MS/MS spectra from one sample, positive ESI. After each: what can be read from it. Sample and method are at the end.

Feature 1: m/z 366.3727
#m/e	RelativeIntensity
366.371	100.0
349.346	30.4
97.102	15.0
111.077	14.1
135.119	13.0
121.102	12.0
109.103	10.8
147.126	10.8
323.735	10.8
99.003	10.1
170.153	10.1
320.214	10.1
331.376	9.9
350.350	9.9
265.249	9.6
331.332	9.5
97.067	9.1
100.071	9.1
Tentatively the lipid FA 24:1 amide (C24H47NO, [M+H]+). RT = 546 s

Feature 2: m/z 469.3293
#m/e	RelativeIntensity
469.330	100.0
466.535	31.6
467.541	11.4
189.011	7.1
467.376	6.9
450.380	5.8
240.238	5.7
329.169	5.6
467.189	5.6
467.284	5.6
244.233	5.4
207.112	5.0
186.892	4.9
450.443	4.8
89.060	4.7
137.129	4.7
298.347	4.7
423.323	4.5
Best ion formula, uncertain: C28H46NaO4+. This ion alone may not settle the call. RT = 564 s

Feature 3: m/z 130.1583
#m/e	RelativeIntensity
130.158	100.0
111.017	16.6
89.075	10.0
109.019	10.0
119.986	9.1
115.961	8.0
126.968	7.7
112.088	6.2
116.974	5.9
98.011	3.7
Best ion formula, uncertain: C8H20N+. RT = 554 s

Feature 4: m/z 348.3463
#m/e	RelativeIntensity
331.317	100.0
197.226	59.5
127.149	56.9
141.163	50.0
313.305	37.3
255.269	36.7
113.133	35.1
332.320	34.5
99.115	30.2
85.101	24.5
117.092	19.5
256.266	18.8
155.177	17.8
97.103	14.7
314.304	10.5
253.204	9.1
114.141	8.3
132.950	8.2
Ion C20H46NO3+, likely [M+NH4]+ of C20H42O3; structure open. RT = 495 s

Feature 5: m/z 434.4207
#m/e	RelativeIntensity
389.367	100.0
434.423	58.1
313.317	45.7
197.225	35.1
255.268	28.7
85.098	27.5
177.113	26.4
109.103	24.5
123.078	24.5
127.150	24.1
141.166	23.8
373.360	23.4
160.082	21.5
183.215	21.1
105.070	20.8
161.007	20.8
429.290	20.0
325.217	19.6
Small ions: 105.070 C8H9+. RT = 510 s

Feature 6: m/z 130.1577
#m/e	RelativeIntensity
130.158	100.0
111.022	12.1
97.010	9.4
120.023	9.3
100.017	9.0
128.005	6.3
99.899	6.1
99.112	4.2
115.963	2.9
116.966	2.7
Best ion formula, uncertain: C8H20N+. This scan alone may not settle the call. RT = 564 s

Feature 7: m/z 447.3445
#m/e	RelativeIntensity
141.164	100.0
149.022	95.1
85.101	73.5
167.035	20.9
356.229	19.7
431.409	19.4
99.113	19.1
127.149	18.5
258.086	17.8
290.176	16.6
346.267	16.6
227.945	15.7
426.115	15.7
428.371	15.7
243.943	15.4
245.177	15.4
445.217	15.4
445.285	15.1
Tentatively CC(CC(=O)OCC(C)(C)C)C1CCC2C3C(O)CC4CC(=O)CCC4(C)C3CCC12C or a related isomer (C28H46O4, [M+H]+). RT = 554 s

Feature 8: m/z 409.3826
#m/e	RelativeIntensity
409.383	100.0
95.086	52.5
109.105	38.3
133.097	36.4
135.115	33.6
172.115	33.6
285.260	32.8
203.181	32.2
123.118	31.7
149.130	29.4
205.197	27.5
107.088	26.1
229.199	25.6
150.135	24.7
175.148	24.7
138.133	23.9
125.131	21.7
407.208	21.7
Best ion formula, uncertain: C30H49+. This scan alone may not settle the call. Some main peaks are unassigned, so the spectrum may be mixed. RT = 563 s

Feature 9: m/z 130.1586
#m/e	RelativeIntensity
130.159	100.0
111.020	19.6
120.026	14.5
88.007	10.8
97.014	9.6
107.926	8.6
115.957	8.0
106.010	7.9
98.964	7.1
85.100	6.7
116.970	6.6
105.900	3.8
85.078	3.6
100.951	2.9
Best ion formula, uncertain: C8H20N+. RT = 544 s

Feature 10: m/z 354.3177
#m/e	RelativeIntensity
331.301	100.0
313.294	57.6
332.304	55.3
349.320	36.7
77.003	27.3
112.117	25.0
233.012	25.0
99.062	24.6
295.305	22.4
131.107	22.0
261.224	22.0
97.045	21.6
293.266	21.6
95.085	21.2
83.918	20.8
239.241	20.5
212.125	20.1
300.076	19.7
Small ions: 131.107 C7H15O2+, 95.085 C7H11+. RT = 506 s

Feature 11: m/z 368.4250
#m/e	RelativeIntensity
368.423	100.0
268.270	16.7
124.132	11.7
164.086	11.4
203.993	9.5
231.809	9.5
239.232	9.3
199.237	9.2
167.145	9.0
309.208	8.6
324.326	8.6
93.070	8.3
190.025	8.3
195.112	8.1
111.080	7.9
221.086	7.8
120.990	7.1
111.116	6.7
Best ion formula, uncertain: C25H54N+. This scan alone may not settle the call. RT = 553 s

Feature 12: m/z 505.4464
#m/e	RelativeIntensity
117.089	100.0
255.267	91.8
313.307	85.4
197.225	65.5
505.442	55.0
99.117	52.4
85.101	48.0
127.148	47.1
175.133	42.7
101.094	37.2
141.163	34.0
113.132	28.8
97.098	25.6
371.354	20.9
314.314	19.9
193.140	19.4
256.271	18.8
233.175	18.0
Best ion formula, uncertain: C29H61O6+. Some main peaks are unassigned, so the spectrum may be mixed. RT = 533 s

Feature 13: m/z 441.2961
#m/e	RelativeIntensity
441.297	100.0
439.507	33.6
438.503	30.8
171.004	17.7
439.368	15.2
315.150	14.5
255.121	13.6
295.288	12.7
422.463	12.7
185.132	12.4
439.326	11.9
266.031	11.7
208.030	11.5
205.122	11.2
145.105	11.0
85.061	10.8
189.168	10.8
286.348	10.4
Ion formula C26H42NaO4+; adduct and structure open. This ion alone may not settle the call. Some main peaks are unassigned, so the spectrum may be mixed. RT = 529 s

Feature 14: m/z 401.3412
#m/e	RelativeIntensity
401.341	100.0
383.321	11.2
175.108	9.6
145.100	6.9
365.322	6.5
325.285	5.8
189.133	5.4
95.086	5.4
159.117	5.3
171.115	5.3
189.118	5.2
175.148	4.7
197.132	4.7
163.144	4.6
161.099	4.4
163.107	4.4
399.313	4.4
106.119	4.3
Best ion formula, uncertain: C27H45O2+. RT = 498 s

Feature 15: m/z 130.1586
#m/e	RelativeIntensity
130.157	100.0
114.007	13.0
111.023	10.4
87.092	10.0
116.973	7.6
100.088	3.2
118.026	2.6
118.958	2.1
Best ion formula, uncertain: C8H20N+. RT = 541 s

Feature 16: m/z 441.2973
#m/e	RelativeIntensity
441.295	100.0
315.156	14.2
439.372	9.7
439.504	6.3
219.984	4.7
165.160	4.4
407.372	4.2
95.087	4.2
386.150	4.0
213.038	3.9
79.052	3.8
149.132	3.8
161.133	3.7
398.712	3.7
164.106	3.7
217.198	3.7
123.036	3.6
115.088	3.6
Best ion formula, uncertain: C26H42NaO4+. RT = 533 s

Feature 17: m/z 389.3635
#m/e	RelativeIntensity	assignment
85.101	100.0	C6H13+
255.269	78.9	C17H35O+
197.226	75.1	C14H29+
113.132	67.7	C8H17+
127.148	59.0	C9H19+
117.091	54.2	C6H13O2+
99.117	54.1	C7H15+
313.311	50.3	C20H41O2+ (C3H8O2 lost)
141.163	44.4	C10H21+
389.362	35.7	C23H49O4+ (precursor)
198.228	30.7
149.023	29.7
155.178	18.3	C11H23+
97.101	16.9	C7H13+
86.105	15.2
125.130	13.8
111.118	10.2	C8H15+
167.035	10.1
Best ion formula, uncertain: C23H49O4+. RT = 511 s.
Ranked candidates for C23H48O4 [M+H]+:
- CCCCCCCCCCCCCCOCC(C)OCC(C)OCC(C)O: 0.11
- 2-[2-(2-tetradecoxypropoxy)propoxy]propan-1-ol, CCCCCCCCCCCCCCOC(C)COC(C)COC(C)CO: 0.03
- not listed: 0.86

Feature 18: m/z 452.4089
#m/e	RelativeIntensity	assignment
308.294	100.0	C20H38NO+
326.303	71.2	C20H40NO2+
226.217	44.1	C14H28NO+
309.298	37.3
244.232	20.6
170.146	12.7
327.313	11.9
245.225	11.7	C18H29+
450.456	9.6
136.121	9.2
244.285	8.3
405.342	8.3
137.127	8.2
309.355	7.5
140.099	7.4
189.007	7.4
201.080	7.4
171.137	7.1	C10H19O2+
Best ion formula, uncertain: C28H54NO3+. RT = 537 s

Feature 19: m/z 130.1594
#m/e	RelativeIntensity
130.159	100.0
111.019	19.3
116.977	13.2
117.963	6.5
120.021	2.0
Best ion formula, uncertain: C8H20N+. This scan alone may not settle the call. RT = 561 s

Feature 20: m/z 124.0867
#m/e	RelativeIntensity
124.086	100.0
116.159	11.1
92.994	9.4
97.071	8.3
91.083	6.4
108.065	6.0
Best ion formula, uncertain: C6H10N3+. This scan alone may not settle the call. RT = 519 s

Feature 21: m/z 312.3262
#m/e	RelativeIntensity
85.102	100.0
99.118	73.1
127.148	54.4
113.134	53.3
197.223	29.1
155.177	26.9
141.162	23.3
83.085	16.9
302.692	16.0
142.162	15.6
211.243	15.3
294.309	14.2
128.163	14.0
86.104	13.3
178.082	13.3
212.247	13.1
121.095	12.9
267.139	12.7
Best ion formula, uncertain: C20H42NO+. RT = 525 s

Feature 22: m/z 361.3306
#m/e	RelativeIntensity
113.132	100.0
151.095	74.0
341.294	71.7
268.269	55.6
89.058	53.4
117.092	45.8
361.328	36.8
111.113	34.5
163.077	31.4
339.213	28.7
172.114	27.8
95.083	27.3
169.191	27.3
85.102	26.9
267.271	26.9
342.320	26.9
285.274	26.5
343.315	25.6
Ion formula C21H45O4+; adduct and structure open. This scan alone may not settle the call. Some main peaks are unassigned, so the spectrum may be mixed. RT = 474 s

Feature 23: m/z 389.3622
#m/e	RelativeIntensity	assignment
85.101	100.0	C6H13+
117.091	99.5	C6H13O2+
255.268	98.7	C17H35O+
99.116	86.2	C7H15+
197.225	81.3	C14H29+
113.132	67.6	C8H17+
141.164	61.6	C10H21+
127.148	45.6	C9H19+
111.117	39.0	C8H15+
389.360	37.4	C23H49O4+ (precursor)
313.307	25.8	C20H41O2+ (C3H8O2 lost)
256.267	25.4
155.176	23.3
198.232	23.3
101.095	18.7	C6H13O+
193.146	13.2
83.087	12.4
135.099	12.3
Best ion formula, uncertain: C23H49O4+. This scan alone may not settle the call. RT = 509 s.
Ranked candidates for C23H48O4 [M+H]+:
- CCCCCCCCCCCCCCOCC(C)OCC(C)OCC(C)O: 0.10
- 2-[2-(2-tetradecoxypropoxy)propoxy]propan-1-ol, CCCCCCCCCCCCCCOC(C)COC(C)COC(C)CO: 0.10
- 2-[2-(2-tetradecan-4-yloxypropoxy)propoxy]propan-1-ol, CCCCCCCCCCC(CCC)OC(C)COC(C)COC(C)CO: 0.07
- 1-[2-(2-tetradecoxypropoxy)propoxy]propan-1-ol, CCCCCCCCCCCCCCOC(C)COC(C)COC(O)CC: 0.05
- not listed: 0.68

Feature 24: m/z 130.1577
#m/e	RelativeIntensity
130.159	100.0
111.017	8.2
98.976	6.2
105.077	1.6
Best ion formula, uncertain: C8H20N+. This scan alone may not settle the call. RT = 552 s

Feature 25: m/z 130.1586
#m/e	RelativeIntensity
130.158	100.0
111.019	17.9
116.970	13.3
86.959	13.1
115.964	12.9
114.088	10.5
Best ion formula, uncertain: C8H20N+. RT = 551 s

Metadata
Sample origin: Homo sapiens
Acquired on: maXis
Material: skin swab, index finger
Extract: ethanol-water (1:1)
Method: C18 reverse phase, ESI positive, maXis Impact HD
Clinical group: healthy
Dataset: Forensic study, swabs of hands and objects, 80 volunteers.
